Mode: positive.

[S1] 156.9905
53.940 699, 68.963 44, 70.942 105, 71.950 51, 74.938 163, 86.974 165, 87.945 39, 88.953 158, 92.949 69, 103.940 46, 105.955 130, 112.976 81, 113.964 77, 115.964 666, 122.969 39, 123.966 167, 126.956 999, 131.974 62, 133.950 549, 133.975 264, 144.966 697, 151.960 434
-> Reads as inorganic or metal-containing ion. Retention time: 872 s.

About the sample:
Source given for the study: environmental samples
Study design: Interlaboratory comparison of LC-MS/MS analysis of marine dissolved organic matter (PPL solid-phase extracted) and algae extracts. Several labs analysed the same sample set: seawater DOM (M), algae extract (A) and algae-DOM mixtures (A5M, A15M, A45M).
Extract: PPL solid-phase extraction
Material: algae extract 5% in marine DOM
Method: laboratory 9
Title: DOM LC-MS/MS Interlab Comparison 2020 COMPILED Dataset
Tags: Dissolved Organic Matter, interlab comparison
